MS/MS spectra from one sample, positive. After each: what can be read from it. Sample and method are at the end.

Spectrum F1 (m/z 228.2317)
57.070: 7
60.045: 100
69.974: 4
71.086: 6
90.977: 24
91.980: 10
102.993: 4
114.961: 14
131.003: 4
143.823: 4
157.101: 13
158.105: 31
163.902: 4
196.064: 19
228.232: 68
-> Likely formula C14H29NO ([M+H]+, ion C14H30NO+). It comes off at 19.6 min.

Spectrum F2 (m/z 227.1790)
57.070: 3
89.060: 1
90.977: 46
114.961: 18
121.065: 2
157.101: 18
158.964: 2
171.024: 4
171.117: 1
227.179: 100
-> Composition C17H23+; not identified further. A better scan would help confirm this. It comes off at 19.6 min.

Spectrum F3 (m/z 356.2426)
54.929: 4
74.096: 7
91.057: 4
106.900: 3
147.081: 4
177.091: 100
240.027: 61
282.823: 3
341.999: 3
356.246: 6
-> [M+NH4]+ of C19H30O5; best candidate, uncertain: Piperonyl butoxide, CCCCOCCOCCOCc1cc2c(cc1CCC)OCO2. A better scan would help confirm this. Confidence 0.64. It comes off at 19.7 min.
Peak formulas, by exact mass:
  m/z 356.246 precursor
  m/z 177.091 C11H13O2+
Ranked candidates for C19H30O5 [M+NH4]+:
  Piperonyl butoxide, CCCCOCCOCCOCc1cc2c(cc1CCC)OCO2, p=0.64
  not listed, p=0.36

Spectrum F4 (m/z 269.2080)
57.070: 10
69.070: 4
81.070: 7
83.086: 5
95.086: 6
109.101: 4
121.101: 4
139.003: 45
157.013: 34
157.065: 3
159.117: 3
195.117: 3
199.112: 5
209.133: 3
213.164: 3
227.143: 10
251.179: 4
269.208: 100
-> Composition C14H30NaO3+; not identified further. Another ion of the same compound would help confirm this. It comes off at 19.7 min.

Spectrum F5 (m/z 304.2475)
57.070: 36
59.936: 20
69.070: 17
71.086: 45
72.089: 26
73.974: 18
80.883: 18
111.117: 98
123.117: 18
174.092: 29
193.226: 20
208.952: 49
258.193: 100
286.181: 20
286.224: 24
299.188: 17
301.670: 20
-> Composition C16H34NO4+; not identified further. A better scan would help confirm this. It comes off at 19.7 min.

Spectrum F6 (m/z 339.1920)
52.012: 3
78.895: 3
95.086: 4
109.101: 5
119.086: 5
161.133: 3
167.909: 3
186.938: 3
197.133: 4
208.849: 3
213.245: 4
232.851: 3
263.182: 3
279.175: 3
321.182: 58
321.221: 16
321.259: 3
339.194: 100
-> Best ion formula, uncertain: C20H28NaO3+. A better scan would help confirm this. Confidence 0.87. It comes off at 19.7 min.
Peak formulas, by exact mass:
  m/z 339.194 precursor
  m/z 321.182 C20H26NaO2+ loss of H2O
  m/z 279.175 C20H23O+ loss of H5NaO2
  m/z 197.133 C15H17+
  m/z 161.133 C12H17+
  m/z 119.086 C9H11+
  m/z 109.101 C8H13+
  m/z 95.086 C7H11+
Ranked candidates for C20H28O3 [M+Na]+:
  CC(C)(O)c1ccc2c(c1)CCC1C(C)(C(=O)O)CCCC21C, p=0.14
  Pisiferic acid, CC(C)c1cc2c(cc1O)C1(C(=O)O)CCCC(C)(C)C1CC2, p=0.09
  not listed, p=0.77

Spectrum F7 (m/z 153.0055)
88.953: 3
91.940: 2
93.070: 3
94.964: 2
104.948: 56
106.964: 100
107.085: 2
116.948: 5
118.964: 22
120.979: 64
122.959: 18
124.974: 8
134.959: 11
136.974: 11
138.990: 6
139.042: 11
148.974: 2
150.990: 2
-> Reads as inorganic or metal-containing ion. Confidence 0.80. It comes off at 19.6 min.

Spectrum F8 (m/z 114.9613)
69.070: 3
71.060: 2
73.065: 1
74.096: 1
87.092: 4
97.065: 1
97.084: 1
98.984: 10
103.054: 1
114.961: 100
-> Formula: undetermined. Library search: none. It comes off at 19.6 min.

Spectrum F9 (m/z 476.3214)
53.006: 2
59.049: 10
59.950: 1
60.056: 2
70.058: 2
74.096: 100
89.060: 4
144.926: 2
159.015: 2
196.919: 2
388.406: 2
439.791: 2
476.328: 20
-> Best ion formula, uncertain: C22H47NNaO8+. Another ion of the same compound would help confirm this. Confidence 0.62. It comes off at 19.7 min.
Peak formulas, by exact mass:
  m/z 74.096 C4H12N+
  m/z 59.049 C3H7O+

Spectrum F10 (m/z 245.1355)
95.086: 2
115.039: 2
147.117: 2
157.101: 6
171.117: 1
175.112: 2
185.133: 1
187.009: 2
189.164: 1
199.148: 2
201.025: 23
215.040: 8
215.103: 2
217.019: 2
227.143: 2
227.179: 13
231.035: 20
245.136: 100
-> Fragments with one fitting formula: 171.117 C13H15+, 157.101 C12H13+, 147.117 C11H15+, 95.086 C7H11+. Formula: undetermined. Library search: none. It comes off at 19.6 min.

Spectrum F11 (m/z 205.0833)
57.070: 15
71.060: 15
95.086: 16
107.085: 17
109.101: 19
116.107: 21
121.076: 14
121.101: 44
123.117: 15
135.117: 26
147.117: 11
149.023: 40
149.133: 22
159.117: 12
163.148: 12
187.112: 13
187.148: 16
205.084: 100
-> Best ion formula, uncertain: C10H14NaO3+. This spectrum alone may not be enough to confirm it. It comes off at 19.6 min.

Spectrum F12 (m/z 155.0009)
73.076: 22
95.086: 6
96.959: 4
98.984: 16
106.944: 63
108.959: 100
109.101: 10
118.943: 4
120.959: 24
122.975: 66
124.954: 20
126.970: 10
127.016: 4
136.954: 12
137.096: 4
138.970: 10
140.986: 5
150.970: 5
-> Losses from the precursor: CH4O to 122.975, C2H6O to 108.959. Formula: undetermined. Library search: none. It comes off at 19.7 min.

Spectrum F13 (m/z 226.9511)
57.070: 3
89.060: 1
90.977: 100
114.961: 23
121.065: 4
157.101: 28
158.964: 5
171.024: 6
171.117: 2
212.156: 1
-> Likely salt cluster ion: C3H3O6Na4+. Confidence 0.97. It comes off at 19.6 min.

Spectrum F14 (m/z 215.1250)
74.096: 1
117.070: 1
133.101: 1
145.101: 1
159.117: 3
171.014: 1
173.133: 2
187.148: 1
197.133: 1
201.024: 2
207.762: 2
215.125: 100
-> Fragments with one fitting formula: 74.096 C4H12N+. Formula: undetermined. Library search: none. It comes off at 19.6 min.

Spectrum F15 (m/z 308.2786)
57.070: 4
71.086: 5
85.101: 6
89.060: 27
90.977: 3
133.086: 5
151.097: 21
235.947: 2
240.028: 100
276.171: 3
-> Fragments with one fitting formula: 89.060 C4H9O2+, 85.101 C6H13+. Commonly read as 89.060 (polyethylene glycol unit), though other structures fit. Formula: undetermined. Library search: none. It comes off at 19.7 min.

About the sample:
Instrument: Q Exactive HF
Sample: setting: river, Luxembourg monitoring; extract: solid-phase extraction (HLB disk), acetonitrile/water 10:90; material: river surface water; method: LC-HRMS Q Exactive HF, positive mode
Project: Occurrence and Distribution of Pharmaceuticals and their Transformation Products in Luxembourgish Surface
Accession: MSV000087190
